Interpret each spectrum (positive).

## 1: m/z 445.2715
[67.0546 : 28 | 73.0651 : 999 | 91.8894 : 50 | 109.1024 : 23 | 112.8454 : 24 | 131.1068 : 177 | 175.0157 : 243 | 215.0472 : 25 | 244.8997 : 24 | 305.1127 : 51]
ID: Candidate ion formulas, none certain: C23H42O6P+ (score 0.67, explains 63%); C25H42KO4+ (score 0.20, explains 63%); C28H38NaO3+ (score 0.12, explains 63%). Top candidate: [M+H]+ of C23H41O6P. Assuming C23H42O6P+: main product ions: 175.0157 C6H8O4P+, 131.1068 C7H15O2+, 73.0651 C4H9O+. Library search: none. Observed at 385 s.

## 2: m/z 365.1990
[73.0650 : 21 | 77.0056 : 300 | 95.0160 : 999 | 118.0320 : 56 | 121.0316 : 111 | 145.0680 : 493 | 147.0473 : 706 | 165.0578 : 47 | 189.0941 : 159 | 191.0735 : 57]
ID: Candidate ion formulas, none certain: C17H33O6S+ (score 0.11, explains 93%). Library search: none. Observed at 358 s.

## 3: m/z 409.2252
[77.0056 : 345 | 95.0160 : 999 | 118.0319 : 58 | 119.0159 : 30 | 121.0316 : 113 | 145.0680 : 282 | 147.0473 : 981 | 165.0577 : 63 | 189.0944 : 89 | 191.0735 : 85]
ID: Candidate ion formulas, none certain: C19H37O7S+ (score 0.09, explains 91%). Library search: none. Observed at 357 s.

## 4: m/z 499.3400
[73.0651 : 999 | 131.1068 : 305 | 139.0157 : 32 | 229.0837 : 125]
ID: Candidate ion formulas, none certain: C24H52O8P+ (score 0.58, explains 91%); C29H48NaO5+ (score 0.37, explains 91%). Top candidate: [M+H]+ of C24H51O8P. Assuming C24H52O8P+: fragment formulas: 229.0837 C7H18O6P+, 131.1068 C7H15O2+, 73.0651 C4H9O+. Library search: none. Observed at 370 s.

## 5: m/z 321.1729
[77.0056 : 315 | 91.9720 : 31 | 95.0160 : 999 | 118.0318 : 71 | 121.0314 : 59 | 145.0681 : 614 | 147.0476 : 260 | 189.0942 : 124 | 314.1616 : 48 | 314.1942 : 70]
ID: Candidate ion formulas, none certain: C15H29O5S+ (score 0.71, explains 81%). Top candidate: [M+H]+ of C15H28O5S. Assuming C15H29O5S+: peaks explained: 189.0942 C9H17O2S+, 147.0476 C6H11O2S+, 145.0681 C7H13OS+, 121.0314 C4H9O2S+, 95.0160 C2H7O2S+, 77.0056 C2H5OS+. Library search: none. Observed at 361 s.

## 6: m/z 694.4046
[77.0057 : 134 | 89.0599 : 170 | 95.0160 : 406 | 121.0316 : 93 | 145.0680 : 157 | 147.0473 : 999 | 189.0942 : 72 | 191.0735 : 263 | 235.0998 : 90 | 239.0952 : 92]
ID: Low-mass fragments fit 89.0599 C4H9O2+. No confident formula. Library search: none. Observed at 355 s.

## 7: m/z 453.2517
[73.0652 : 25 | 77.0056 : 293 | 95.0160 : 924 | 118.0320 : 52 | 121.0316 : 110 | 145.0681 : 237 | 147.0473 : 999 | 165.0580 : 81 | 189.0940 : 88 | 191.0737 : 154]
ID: Candidate ion formulas, none certain: C21H41O8S+ (score 0.18, explains 86%). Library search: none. Observed at 356 s.

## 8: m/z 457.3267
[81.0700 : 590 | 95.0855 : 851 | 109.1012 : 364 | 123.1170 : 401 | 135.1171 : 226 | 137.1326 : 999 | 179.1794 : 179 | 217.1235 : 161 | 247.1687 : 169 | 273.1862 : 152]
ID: Low-mass fragments fit 137.1326 C10H17+, 135.1171 C10H15+, 123.1170 C9H15+, 109.1012 C8H13+, 95.0855 C7H11+, 81.0700 C6H9+. Candidate ion formulas, none certain: C24H45N2O6+ (score 0.20, explains 74%). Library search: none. Observed at 386 s.

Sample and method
Species: Homo sapiens
MS platform: Q Exactive
This injection: material: skin swab
Study: Pharm vs Control Skin study
